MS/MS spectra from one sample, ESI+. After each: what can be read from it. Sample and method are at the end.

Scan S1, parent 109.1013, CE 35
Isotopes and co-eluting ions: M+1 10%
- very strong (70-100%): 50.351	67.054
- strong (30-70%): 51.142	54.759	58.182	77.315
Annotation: The ion is C8H13+. This scan alone may not settle the call. Much of the strong signal is not assigned to this ion. RT = 125 s

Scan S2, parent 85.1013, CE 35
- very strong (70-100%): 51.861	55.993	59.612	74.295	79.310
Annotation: Tentative composition C6H13+. This scan alone may not settle the call. Much of the strong signal is not assigned to this ion. The spectrum may be mixed. RT = 126 s

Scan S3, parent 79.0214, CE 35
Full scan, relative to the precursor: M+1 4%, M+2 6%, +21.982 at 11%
- very strong (70-100%): 63.998	79.022 [C2H7OS+ precursor]
- medium (10-30%): 61.011 [C2H5S+ (loss of H2O)]
- weak (0-10%): 54.449	57.109	57.514	62.019	69.968	73.251	75.269
Annotation: Best structure, with high confidence: Dimethyl sulfoxide, C[S+](C)[O-] (C2H6OS, [M+H]+). (p = 0.90). RT = 126 s.
Candidates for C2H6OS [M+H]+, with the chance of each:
0.90 Dimethyl sulfoxide, C[S+](C)[O-]
0.10 other

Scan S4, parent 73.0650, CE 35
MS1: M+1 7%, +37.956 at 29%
- very strong (70-100%): 55.055 [C4H7+ (loss of H2O)]
- strong (30-70%): 73.065 [C4H9O+ precursor]
- medium (10-30%): 64.423
Annotation: The ion is C4H9O+. This scan alone may not settle the call. (p = 0.96). RT = 128 s.
Candidates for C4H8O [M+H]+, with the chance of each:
0.13 2-methylpropanal, CC(C)C=O
0.07 Butanone, CCC(C)=O
0.04 Butanal, CCCC=O
0.76 other

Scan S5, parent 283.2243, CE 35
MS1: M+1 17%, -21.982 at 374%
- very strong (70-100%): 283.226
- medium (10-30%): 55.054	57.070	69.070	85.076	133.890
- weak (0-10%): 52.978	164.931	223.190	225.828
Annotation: The ion is C15H32NaO3+. Another ion of the same compound would help confirm this. RT = 128 s

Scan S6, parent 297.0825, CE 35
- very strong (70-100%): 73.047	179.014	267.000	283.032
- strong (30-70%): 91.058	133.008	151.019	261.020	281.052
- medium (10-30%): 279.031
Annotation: Likely siloxane background ion. This scan alone may not settle the call. (p = 0.93) The spectrum may be mixed. RT = 129 s

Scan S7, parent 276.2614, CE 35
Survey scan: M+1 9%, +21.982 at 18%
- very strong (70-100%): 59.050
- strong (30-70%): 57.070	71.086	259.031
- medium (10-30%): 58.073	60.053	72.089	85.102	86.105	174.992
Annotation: Ion C16H35O3+, likely [M+H]+ of C16H34O3; structure open. What was isolated is the M+1 isotope of that ion. (p = 0.93). RT = 129 s

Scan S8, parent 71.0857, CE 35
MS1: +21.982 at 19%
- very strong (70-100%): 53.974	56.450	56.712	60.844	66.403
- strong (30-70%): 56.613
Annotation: The ion is C5H11+. May be an in-source fragment. Much of the strong signal is not assigned to this ion. RT = 130 s

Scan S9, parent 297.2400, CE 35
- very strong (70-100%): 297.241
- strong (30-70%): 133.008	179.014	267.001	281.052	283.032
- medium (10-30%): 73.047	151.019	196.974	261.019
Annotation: Likely siloxane background ion. This scan alone may not settle the call. (p = 0.93) The spectrum may be mixed. RT = 131 s

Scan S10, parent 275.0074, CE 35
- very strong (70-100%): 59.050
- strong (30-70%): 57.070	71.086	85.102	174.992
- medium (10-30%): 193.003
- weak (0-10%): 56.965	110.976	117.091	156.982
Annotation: Small ions: 71.086 C5H11+, 59.050 C3H7O+, 57.070 C4H9+. Ranked ion formulas (unconfirmed): C6H13O8P2+ (score 0.19, explains 64%). The spectrum may be mixed. RT = 131 s

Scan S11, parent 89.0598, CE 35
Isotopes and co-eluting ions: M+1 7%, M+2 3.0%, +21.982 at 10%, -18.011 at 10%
- very strong (70-100%): 61.029 [C2H5O2+ (loss of C2H4)]
- weak (0-10%): 51.130	61.392	63.702	71.388
Annotation: The ion is C4H9O2+. This scan alone may not settle the call. (p = 0.98). RT = 131 s.
Candidates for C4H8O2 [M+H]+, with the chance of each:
0.36 Ethyl acetate, CCOC(C)=O
0.03 Isopropyl formate, CC(C)OC=O
0.61 other

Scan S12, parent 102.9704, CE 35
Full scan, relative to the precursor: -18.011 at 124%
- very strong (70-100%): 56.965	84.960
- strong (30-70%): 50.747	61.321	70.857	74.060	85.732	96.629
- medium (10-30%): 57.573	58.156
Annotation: Likely inorganic or metal-containing ion. This scan alone may not settle the call. (p = 0.78). RT = 131 s

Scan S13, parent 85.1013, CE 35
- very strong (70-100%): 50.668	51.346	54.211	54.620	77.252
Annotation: Tentative composition C6H13+. This scan alone may not settle the call. Much of the strong signal is not assigned to this ion. The spectrum may be mixed. RT = 132 s

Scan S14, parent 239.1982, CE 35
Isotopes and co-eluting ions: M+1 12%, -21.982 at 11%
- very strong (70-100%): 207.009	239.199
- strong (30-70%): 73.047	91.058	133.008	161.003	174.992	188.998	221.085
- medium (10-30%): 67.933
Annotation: Likely siloxane background ion. This scan alone may not settle the call. (p = 0.93). RT = 132 s

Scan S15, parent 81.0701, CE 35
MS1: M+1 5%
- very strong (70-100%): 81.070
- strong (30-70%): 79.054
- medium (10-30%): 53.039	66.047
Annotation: The ion is C6H9+. RT = 132 s

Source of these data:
Species: Vibrio cholerae
Instrument: Thermo Fusion Orbitrap
Study design: Vibrio cholerae wild type and mutants lacking (p)ppGpp synthesis/hydrolysis genes and/or dksA were profiled by untargeted metabolomics to understand increased beta-lactam sensitivity. Mutant metabolomes are compared with the wild type N16961 to find changes in cell wall and membrane metabolites.
Strain: N16961 background
Material: bacterial cells
Method: rp pos
This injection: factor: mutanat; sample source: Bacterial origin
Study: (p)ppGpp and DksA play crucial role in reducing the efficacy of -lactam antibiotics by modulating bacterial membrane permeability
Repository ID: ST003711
